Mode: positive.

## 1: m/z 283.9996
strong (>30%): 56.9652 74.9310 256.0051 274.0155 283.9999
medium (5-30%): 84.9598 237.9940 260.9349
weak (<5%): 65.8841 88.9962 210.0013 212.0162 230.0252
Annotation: Probably not a sample metabolite as such: calcium adduct ion, CaC10H11NO4Cl+. RT 404 s.

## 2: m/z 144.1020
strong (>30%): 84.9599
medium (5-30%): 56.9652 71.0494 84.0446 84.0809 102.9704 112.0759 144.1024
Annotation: Best ion formula, uncertain: C7H14NO2+. Some main peaks are unassigned, so the spectrum may be mixed. RT 406 s.

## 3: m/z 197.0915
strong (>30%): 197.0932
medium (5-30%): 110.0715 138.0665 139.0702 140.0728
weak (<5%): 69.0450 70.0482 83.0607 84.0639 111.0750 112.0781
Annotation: By mass alone: 138.0665 C6H8N3O+, 83.0607 C4H7N2+, 69.0450 C3H5N2+. RT 413 s.

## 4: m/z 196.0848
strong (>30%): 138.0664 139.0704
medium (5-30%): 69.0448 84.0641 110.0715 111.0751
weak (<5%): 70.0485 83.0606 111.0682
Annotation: By mass alone: 138.0664 C6H8N3O+, 110.0715 C5H8N3+, 69.0448 C3H5N2+. RT 414 s.

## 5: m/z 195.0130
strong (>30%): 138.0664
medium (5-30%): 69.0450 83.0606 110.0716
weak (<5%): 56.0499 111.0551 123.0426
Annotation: Not annotated. RT 415 s.

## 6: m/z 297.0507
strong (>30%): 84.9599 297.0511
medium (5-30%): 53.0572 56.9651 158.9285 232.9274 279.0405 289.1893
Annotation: Likely inorganic or metal-containing ion. RT 417 s.

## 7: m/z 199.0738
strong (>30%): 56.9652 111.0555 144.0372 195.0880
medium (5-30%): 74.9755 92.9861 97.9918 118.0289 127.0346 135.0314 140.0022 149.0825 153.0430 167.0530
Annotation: By mass alone: 149.0825 C7H9N4+. RT 419 s.

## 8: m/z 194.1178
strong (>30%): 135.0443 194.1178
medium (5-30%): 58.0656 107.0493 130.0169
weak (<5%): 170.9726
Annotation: C11H16NO2+; most likely C11H16NO2 as [M]+. No structure assigned. RT 424 s.
Assigned peaks: 194.1178 = C11H16NO2+ precursor; 135.0443 = C8H7O2+ (loss of C3H9N); 107.0493 = C7H7O+ (loss of C4H9NO); 58.0656 = C3H8N+
Candidates for C11H16NO2 [M]+, with the chance of each: (4-carboxyphenyl)methyl-trimethylazanium, C[N+](C)(C)Cc1ccc(C(=O)O)cc1: 0.52; (3-carboxyphenyl)methyl-trimethylazanium, C[N+](C)(C)Cc1cccc(C(=O)O)c1: 0.06; other: 0.42

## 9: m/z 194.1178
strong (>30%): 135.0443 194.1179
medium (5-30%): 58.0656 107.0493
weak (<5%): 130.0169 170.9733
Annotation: C11H16NO2+; most likely C11H16NO2 as [M]+. No structure assigned. RT 460 s.
Assigned peaks: 194.1179 = C11H16NO2+ precursor; 135.0443 = C8H7O2+ (loss of C3H9N); 107.0493 = C7H7O+ (loss of C4H9NO); 58.0656 = C3H8N+
Candidates for C11H16NO2 [M]+, with the chance of each: (4-carboxyphenyl)methyl-trimethylazanium, C[N+](C)(C)Cc1ccc(C(=O)O)cc1: 0.52; (3-carboxyphenyl)methyl-trimethylazanium, C[N+](C)(C)Cc1cccc(C(=O)O)c1: 0.06; other: 0.42

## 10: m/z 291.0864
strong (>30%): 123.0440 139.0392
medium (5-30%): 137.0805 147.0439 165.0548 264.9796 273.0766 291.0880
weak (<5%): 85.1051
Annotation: [M+H]+ of C15H14O6; probably epicatechin, Oc1cc(O)c2c(c1)OC(c1ccc(O)c(O)c1)C(O)C2 or a near isomer. RT 470 s.
Assigned peaks: 291.0880 = C15H15O6+ precursor; 273.0766 = C15H13O5+ (loss of H2O); 165.0548 = C9H9O3+; 147.0439 = C9H7O2+; 139.0392 = C7H7O3+; 123.0440 = C7H7O2+
Candidates for C15H14O6 [M+H]+, with the chance of each: epicatechin, Oc1cc(O)c2c(c1)OC(c1ccc(O)c(O)c1)C(O)C2: 0.48; other: 0.52

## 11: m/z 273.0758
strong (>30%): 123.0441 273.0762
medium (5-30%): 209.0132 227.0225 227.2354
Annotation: Best ion formula, uncertain: C15H13O5+. RT 472 s.
Assigned peaks: 273.0762 = C15H13O5+ precursor; 123.0441 = C7H7O2+

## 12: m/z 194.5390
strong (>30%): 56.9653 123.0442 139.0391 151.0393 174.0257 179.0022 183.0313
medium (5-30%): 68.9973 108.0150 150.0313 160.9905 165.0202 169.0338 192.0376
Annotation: Unknown. RT 473 s.

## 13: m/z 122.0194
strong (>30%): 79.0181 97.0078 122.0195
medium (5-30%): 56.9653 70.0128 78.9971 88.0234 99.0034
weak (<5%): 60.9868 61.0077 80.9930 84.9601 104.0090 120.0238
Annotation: Mass differences fit H2O to 104.0090. RT 485 s.

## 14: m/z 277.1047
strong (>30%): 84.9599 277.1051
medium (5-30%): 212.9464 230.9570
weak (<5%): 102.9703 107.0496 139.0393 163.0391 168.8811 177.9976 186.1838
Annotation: Likely inorganic or metal-containing ion. RT 508 s.

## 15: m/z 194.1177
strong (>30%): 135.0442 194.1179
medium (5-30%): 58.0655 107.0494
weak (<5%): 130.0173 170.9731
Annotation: C11H16NO2+; most likely C11H16NO2 as [M]+. No structure assigned. RT 515 s.
Assigned peaks: 194.1179 = C11H16NO2+ precursor; 135.0442 = C8H7O2+ (loss of C3H9N); 107.0494 = C7H7O+ (loss of C4H9NO); 58.0655 = C3H8N+
Candidates for C11H16NO2 [M]+, with the chance of each: (4-carboxyphenyl)methyl-trimethylazanium, C[N+](C)(C)Cc1ccc(C(=O)O)cc1: 0.52; (3-carboxyphenyl)methyl-trimethylazanium, C[N+](C)(C)Cc1cccc(C(=O)O)c1: 0.06; other: 0.42

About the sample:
Species: Camellia sinensis
Instrument: Thermo Q-Exactive Focus
This injection: treatment: Pu-erh tea; factory: Yunnan Menghai Tea Factory; time: 6 years storage; material: dark tea leaves
Study: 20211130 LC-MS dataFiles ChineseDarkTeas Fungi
